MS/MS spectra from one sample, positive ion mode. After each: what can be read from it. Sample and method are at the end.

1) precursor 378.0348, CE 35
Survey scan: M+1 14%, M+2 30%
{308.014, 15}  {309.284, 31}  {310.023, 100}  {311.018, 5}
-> Likely inorganic or metal-containing ion. A better scan would help confirm this. (p = 0.78). RT = 197 s

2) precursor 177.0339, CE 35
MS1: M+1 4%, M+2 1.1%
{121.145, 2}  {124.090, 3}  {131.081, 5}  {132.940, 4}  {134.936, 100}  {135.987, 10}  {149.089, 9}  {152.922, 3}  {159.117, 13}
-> Likely inorganic or metal-containing ion. A better scan would help confirm this. (p = 0.78). RT = 187 s

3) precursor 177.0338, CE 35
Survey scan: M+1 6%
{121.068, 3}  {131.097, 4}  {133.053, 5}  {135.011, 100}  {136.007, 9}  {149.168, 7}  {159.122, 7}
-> Likely inorganic or metal-containing ion. A better scan would help confirm this. (p = 0.78). RT = 196 s

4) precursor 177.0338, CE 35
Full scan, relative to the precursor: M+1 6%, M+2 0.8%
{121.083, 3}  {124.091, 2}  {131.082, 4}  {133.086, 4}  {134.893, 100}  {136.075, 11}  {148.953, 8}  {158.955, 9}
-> Likely inorganic or metal-containing ion. A better scan would help confirm this. (p = 0.78). RT = 185 s

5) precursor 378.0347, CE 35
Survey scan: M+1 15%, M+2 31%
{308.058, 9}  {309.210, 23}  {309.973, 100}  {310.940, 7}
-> Likely inorganic or metal-containing ion. A better scan would help confirm this. (p = 0.78). RT = 190 s

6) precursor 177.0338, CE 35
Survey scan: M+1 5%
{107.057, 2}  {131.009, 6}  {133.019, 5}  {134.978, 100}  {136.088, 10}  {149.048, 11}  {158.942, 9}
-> Likely inorganic or metal-containing ion. A better scan would help confirm this. (p = 0.78). RT = 188 s

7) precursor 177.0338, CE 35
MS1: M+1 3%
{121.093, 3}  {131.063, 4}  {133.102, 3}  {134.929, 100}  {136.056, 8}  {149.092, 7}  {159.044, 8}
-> Likely inorganic or metal-containing ion. A better scan would help confirm this. (p = 0.78). RT = 194 s

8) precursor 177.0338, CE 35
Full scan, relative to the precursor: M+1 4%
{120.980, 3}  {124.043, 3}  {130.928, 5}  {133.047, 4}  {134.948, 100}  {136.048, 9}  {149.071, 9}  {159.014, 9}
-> Likely inorganic or metal-containing ion. A better scan would help confirm this. (p = 0.78). RT = 190 s

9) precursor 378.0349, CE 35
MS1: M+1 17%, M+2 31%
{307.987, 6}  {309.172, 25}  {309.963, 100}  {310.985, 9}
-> Likely inorganic or metal-containing ion. (p = 0.65). RT = 184 s

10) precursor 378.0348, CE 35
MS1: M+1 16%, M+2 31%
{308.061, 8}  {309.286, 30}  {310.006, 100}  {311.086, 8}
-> Likely inorganic or metal-containing ion. A better scan would help confirm this. (p = 0.78). RT = 191 s

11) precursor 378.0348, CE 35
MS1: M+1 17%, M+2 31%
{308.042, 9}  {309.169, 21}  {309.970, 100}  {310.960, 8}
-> Likely inorganic or metal-containing ion. A better scan would help confirm this. (p = 0.78). RT = 188 s

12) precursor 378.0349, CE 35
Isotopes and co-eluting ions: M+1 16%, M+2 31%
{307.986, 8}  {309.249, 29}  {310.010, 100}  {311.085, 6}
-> Likely inorganic or metal-containing ion. A better scan would help confirm this. (p = 0.78). RT = 186 s

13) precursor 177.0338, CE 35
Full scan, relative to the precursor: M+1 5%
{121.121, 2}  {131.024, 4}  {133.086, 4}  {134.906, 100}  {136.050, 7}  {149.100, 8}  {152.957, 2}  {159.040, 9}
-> Likely inorganic or metal-containing ion. A better scan would help confirm this. (p = 0.78). RT = 183 s

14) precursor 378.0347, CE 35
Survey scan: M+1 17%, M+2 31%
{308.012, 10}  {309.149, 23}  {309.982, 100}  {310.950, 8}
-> Likely inorganic or metal-containing ion. A better scan would help confirm this. (p = 0.78). RT = 195 s

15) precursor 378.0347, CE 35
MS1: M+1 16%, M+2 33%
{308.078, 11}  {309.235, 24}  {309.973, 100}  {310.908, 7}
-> Likely inorganic or metal-containing ion. A better scan would help confirm this. (p = 0.78). RT = 193 s

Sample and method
Listed for the study as a whole: Jatropha curcas, blank sample
Mass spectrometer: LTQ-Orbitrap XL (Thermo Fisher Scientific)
Sample: isolate: KDRI2022_SE15_JC0004; tissue: fruit; organism: Jatropha curcas; dev stage: stage 4
Title: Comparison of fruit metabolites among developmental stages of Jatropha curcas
